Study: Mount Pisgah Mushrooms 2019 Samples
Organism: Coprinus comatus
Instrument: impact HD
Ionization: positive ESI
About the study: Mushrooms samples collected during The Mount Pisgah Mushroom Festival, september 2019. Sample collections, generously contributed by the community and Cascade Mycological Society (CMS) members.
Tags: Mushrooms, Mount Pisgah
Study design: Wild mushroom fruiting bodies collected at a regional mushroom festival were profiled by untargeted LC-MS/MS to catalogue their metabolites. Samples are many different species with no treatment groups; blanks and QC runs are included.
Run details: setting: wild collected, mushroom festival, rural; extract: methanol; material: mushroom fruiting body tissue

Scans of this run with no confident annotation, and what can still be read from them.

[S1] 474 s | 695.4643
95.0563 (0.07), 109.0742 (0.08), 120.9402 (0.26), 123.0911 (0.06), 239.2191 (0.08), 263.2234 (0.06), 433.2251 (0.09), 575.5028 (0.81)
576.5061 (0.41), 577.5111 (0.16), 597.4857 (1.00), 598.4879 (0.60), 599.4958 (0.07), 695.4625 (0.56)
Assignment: Likely the lipid PA 34:2 (C37H69O8P, [M+Na]+). Confidence 0.89.
Peak formulas, by exact mass: 575.5028 C35H68NaO4+ (loss of C2HO4P) | 597.4857 C37H66NaO4+ (loss of H3PO4) | 695.4625 C37H69NaO8P+ (precursor)

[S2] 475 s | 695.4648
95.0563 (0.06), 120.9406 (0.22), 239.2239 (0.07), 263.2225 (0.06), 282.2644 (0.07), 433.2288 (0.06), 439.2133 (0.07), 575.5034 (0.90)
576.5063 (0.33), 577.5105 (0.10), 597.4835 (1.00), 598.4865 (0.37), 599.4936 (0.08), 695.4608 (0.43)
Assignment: Likely the lipid PA 34:2 (C37H69O8P, [M+Na]+). Confidence 0.89.
Peak formulas, by exact mass: 263.2225 C14H31O4+ | 575.5034 C35H68NaO4+ (loss of C2HO4P) | 597.4835 C37H66NaO4+ (loss of H3PO4) | 695.4608 C37H69NaO8P+ (precursor)

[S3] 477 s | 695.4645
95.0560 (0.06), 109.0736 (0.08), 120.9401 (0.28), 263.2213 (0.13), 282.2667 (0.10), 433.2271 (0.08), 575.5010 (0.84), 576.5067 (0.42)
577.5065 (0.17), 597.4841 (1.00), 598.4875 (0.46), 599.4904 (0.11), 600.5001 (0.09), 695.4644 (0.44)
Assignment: Likely the lipid PA 34:2 (C37H69O8P, [M+Na]+). Confidence 0.88.
Peak formulas, by exact mass: 263.2213 C14H31O4+ | 575.5010 C35H68NaO4+ (loss of C2HO4P) | 597.4841 C37H66NaO4+ (loss of H3PO4) | 695.4644 C37H69NaO8P+ (precursor)

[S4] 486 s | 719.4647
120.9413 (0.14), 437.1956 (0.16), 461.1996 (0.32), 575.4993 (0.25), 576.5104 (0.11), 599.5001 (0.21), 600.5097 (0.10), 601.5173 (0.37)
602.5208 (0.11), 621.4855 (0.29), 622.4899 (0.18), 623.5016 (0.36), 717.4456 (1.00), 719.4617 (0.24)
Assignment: Ion formula probably C39H69NaO8P+.

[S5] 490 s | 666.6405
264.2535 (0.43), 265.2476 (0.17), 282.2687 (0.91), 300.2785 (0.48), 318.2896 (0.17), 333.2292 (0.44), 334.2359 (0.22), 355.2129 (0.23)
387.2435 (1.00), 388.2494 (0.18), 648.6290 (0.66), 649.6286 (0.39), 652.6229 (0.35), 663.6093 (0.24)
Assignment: The ion is C42H84NO4+. A better scan would help confirm this. Some main peaks are unassigned, so the spectrum may be mixed.

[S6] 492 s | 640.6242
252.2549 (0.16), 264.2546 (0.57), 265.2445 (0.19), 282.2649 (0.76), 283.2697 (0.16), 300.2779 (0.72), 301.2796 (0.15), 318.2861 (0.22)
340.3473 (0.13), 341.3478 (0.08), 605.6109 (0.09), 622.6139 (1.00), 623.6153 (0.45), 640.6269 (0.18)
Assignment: C40H82NO4+; most likely C40H81NO4 as [M+H]+. No structure assigned. Some main peaks are unassigned, so the spectrum may be mixed.

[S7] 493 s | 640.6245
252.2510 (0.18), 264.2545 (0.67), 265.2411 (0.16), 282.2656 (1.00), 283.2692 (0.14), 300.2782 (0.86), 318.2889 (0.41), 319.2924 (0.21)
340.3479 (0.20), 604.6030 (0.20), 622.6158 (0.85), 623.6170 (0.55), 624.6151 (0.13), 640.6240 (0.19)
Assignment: The ion is C40H82NO4+.

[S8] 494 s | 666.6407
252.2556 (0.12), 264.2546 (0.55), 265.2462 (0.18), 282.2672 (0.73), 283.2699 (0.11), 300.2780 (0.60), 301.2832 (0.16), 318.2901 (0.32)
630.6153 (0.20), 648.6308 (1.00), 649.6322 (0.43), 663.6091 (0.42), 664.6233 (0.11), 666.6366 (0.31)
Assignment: Likely the lipid Cer 42:1;O3 (C42H83NO4, [M+H]+). Some main peaks are unassigned, so the spectrum may be mixed.

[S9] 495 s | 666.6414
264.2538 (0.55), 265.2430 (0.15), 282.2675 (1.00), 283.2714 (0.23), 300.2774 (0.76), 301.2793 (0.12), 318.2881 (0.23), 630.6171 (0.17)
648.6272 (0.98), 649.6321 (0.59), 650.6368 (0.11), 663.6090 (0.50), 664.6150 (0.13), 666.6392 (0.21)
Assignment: The ion is C42H84NO4+. Some main peaks are unassigned, so the spectrum may be mixed.

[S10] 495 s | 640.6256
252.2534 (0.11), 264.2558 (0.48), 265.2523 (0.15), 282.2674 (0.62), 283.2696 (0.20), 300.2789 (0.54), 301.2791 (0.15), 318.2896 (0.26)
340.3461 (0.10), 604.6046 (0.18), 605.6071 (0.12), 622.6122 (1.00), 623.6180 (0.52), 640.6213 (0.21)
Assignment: C40H82NO4+; most likely C40H81NO4 as [M+H]+. No structure assigned.

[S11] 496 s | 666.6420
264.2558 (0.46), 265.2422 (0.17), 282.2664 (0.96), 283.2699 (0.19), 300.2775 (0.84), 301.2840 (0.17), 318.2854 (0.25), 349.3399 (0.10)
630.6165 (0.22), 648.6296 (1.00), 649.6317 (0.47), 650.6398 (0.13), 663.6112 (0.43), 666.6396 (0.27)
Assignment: Likely the lipid Cer 42:1;O3 (C42H83NO4, [M+H]+). Some main peaks are unassigned, so the spectrum may be mixed.

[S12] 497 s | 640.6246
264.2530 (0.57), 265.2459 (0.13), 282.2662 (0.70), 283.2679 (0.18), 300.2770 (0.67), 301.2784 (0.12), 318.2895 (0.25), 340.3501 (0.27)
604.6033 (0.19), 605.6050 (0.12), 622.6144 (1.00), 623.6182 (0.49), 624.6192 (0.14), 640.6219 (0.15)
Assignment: C40H82NO4+; most likely C40H81NO4 as [M+H]+. No structure assigned.

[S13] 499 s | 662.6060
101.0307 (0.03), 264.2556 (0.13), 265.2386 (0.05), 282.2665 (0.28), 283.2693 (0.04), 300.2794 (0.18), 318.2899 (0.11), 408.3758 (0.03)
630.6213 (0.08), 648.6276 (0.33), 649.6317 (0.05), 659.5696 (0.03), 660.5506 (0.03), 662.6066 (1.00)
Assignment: The ion is C40H81NNaO4+. This ion alone may not settle the call.

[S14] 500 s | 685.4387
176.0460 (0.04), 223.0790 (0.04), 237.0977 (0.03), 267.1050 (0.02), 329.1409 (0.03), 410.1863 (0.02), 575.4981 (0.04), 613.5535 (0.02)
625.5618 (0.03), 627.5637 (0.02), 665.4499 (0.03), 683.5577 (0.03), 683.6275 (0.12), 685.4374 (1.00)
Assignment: Ion formula probably C42H63NaO4P+. This ion alone may not settle the call.

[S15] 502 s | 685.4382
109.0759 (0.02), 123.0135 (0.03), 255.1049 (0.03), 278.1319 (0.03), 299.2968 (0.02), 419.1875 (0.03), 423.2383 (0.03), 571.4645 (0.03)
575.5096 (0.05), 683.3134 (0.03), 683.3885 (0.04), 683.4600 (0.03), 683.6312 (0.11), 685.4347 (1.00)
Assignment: Ion formula probably C42H63NaO4P+. This ion alone may not settle the call.
